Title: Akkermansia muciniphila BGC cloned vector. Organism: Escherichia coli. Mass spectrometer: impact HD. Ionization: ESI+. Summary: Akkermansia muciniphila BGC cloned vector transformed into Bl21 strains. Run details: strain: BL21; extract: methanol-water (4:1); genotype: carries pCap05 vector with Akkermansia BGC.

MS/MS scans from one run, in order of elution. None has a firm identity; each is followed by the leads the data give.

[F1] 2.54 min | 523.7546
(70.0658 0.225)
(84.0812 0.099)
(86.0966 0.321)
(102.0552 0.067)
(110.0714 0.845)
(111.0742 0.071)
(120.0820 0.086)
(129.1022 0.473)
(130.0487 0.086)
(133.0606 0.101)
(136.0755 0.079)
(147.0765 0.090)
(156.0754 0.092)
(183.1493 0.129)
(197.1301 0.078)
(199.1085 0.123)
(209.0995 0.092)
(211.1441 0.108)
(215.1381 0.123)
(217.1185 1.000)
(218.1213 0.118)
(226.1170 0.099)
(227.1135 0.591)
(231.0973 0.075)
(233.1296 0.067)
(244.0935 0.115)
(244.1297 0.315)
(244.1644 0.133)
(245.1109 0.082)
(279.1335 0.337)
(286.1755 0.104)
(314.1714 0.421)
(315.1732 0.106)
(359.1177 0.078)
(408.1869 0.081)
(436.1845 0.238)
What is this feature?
Small ions: 147.0765 C5H11N2O3+, 110.0714 C5H8N3+, 102.0552 C4H8NO2+, 86.0966 C5H12N+, 84.0812 C5H10N+, 70.0658 C4H8N+. Possible markers: 110.0714 (histidine immonium), 86.0966 (leucine or isoleucine immonium), 70.0658 (proline immonium).

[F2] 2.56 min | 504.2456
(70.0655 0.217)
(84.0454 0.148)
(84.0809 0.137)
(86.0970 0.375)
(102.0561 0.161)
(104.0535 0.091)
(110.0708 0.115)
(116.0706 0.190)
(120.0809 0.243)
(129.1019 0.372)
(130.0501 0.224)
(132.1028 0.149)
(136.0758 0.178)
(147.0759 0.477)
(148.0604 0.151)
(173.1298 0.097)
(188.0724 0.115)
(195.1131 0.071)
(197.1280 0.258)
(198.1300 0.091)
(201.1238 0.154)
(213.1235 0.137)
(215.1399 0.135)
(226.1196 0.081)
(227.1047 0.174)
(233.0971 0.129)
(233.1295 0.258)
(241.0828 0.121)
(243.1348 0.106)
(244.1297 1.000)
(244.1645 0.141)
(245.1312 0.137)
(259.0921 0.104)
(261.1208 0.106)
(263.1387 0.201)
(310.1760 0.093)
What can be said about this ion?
Small ions: 147.0759 C5H11N2O3+, 132.1028 C6H14NO2+, 130.0501 C5H8NO3+, 120.0809 C8H10N+, 116.0706 C5H10NO2+, 86.0970 C5H12N+, 84.0809 C5H10N+, 70.0655 C4H8N+. Possible markers: 120.0809 (phenylalanine immonium), 86.0970 (leucine or isoleucine immonium), 70.0655 (proline immonium).

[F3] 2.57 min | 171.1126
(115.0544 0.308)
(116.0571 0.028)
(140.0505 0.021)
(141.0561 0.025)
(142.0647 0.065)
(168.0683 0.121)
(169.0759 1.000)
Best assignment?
Tentative composition C8H15N2O2+. Some main peaks are unassigned, so the spectrum may be mixed.

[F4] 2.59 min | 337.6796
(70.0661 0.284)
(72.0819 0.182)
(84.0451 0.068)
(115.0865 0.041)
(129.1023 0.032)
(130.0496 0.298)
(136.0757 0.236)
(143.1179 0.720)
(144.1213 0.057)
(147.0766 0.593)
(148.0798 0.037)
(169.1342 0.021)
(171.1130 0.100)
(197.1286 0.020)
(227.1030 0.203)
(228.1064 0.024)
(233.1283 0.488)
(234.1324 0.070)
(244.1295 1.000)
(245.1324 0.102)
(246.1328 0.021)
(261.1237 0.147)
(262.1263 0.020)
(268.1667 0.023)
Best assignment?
Small ions: 130.0496 C5H8NO3+, 84.0451 C4H6NO+, 70.0661 C4H8N+. Possible markers: 70.0661 (proline immonium).

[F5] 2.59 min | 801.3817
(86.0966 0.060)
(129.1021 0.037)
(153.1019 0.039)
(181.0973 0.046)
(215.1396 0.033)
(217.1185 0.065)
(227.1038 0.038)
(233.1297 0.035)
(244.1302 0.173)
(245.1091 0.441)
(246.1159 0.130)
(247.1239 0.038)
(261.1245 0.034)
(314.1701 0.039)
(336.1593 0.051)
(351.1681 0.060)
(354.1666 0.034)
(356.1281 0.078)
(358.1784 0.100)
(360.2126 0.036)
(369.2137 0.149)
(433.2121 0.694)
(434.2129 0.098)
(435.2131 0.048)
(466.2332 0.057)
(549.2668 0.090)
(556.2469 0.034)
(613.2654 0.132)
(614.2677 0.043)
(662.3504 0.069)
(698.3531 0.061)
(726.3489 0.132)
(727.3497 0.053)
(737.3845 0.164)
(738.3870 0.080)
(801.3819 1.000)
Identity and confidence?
Neutral losses: C2H5NO2 to 726.3489. Small ions: 86.0966 C5H12N+.

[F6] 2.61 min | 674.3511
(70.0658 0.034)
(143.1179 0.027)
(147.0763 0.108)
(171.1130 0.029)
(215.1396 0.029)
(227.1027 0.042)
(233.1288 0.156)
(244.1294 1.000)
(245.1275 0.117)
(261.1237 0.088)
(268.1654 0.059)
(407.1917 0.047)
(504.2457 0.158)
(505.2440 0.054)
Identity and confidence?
Fragment formulas: 504.2457 C24H34N5O7+, 244.1294 C10H18N3O4+, 233.1288 C13H17N2O2+. Tentatively CC(N)C(=O)NC(C(=O)N1CCCC1C(=O)NC(Cc1ccc(O)cc1)C(=O)N1CCCC1C(=O)NC(CCC(N)=O)C(=O)O)C(C)C or a related isomer (C32H47N7O9, [M+H]+).
Ranked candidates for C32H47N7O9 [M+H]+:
0.51 CC(N)C(=O)NC(C(=O)N1CCCC1C(=O)NC(Cc1ccc(O)cc1)C(=O)N1CCCC1C(=O)NC(CCC(N)=O)C(=O)O)C(C)C
0.49 not listed

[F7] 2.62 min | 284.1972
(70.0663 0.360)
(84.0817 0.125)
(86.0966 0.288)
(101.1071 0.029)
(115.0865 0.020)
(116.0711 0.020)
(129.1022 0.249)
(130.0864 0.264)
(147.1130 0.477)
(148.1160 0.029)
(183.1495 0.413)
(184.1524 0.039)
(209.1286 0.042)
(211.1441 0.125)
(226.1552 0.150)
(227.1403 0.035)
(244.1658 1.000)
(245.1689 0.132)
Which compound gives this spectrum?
Assigned ions: 244.1658 C11H22N3O3+, 183.1495 C10H19N2O+, 147.1130 C6H15N2O2+, 70.0663 C4H8N+. C14H26N3O3+; most likely C14H25N3O3 as [M+H]+. No structure assigned. Class: Carboxylic acids and derivatives.

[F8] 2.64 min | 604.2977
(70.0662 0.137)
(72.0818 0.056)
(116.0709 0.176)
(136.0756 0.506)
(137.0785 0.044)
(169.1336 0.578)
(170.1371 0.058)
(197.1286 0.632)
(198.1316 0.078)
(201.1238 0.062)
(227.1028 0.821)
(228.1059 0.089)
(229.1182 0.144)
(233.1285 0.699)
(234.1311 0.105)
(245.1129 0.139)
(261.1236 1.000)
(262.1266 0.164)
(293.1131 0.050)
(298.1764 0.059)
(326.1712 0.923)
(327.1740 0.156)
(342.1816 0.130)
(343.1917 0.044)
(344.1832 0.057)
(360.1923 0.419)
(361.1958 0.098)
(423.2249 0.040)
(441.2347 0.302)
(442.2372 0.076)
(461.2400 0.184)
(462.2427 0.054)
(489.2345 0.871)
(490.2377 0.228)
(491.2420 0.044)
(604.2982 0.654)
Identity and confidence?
Assigned ions: 489.2345 C24H33N4O7+, 326.1712 C15H24N3O5+, 261.1236 C14H17N2O3+, 227.1028 C10H15N2O4+. [M+H]+ of C29H41N5O9; probably beta-casochemotide-1, CC(C)C(NC(=O)C1CCCN1C(=O)C(N)Cc1ccc(O)cc1)C(=O)NC(CCC(=O)O)C(=O)N1CCCC1C(=O)O or a near isomer. Class: Polypeptides.
Ranked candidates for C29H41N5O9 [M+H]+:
0.74 beta-casochemotide-1, CC(C)C(NC(=O)C1CCCN1C(=O)C(N)Cc1ccc(O)cc1)C(=O)NC(CCC(=O)O)C(=O)N1CCCC1C(=O)O
0.26 not listed
